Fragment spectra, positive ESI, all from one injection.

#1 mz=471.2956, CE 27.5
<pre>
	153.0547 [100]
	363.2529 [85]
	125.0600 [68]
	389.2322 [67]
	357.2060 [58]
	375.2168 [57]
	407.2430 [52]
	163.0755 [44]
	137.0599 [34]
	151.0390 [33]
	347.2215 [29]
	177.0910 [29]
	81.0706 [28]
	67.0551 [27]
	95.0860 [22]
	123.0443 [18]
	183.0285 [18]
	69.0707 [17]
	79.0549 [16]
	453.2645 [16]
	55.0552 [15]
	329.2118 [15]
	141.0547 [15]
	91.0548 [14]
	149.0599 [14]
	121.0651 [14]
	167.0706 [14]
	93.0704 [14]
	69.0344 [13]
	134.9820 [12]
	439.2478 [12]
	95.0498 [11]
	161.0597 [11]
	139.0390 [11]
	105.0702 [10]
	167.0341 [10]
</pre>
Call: Tentative composition C25H43O8+. Confidence 0.60.
Peak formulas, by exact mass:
  407.2430 = C23H35O6+
  389.2322 = C23H33O5+
  375.2168 = C22H31O5+
  363.2529 = C22H35O4+
  357.2060 = C22H29O4+
  183.0285 = C8H7O5+
  177.0910 = C11H13O2+
  167.0706 = C9H11O3+
  167.0341 = C8H7O4+
  163.0755 = C10H11O2+
  161.0597 = C10H9O2+
  153.0547 = C8H9O3+
  151.0390 = C8H7O3+
  149.0599 = C9H9O2+
  141.0547 = C7H9O3+
  139.0390 = C7H7O3+
  137.0599 = C8H9O2+
  125.0600 = C7H9O2+
  123.0443 = C7H7O2+
  121.0651 = C8H9O+
  105.0702 = C8H9+
  95.0860 = C7H11+
  95.0498 = C6H7O+
  93.0704 = C7H9+
  91.0548 = C7H7+
  81.0706 = C6H9+
  79.0549 = C6H7+
  69.0707 = C5H9+
  69.0344 = C4H5O+
  67.0551 = C5H7+
  55.0552 = C4H7+

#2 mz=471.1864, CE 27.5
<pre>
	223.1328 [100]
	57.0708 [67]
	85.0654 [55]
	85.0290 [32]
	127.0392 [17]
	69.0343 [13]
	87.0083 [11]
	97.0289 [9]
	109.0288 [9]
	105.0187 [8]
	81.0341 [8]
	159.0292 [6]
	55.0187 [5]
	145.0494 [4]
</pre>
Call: Tentative composition C22H31O11+. Confidence 0.88.
Peak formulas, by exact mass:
  223.1328 = C13H19O3+
  159.0292 = C6H7O5+
  145.0494 = C6H9O4+
  127.0392 = C6H7O3+
  109.0288 = C6H5O2+
  105.0187 = C3H5O4+
  97.0289 = C5H5O2+
  87.0083 = C3H3O3+
  85.0654 = C5H9O+
  85.0290 = C4H5O2+
  81.0341 = C5H5O+
  69.0343 = C4H5O+
  57.0708 = C4H9+
  55.0187 = C3H3O+

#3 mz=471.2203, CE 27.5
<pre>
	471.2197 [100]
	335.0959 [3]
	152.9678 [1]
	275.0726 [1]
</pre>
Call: Likely formula C21H36O10 ([M+Na]+, ion C21H36NaO10+). Confidence 0.76.
Candidates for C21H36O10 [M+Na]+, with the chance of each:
  CC1(C)C2CCC1(C)C(OC1OC(COC3OCC(O)(CO)C3O)C(O)C(O)C1O)C2: 0.11
  CC(C)=CCCC(C)=CCOC1OC(COC2OC(CO)C(O)C2O)C(O)C(O)C1O: 0.08
  CC1(C)C2CCC1(C)C(OC1OC(COC3OC(CO)C(O)C3O)C(O)C(O)C1O)C2: 0.07
  CC1=CCC(C(C)(C)OC2OC(COC3OC(CO)C(O)C3O)C(O)C(O)C2O)CC1: 0.06
  something else: 0.68
Peak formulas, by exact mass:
  471.2197 = precursor
  335.0959 = C11H20NaO10+

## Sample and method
Organism listed for the study: Ardisia japonica
Mass spectrometer: Q Exactive
Data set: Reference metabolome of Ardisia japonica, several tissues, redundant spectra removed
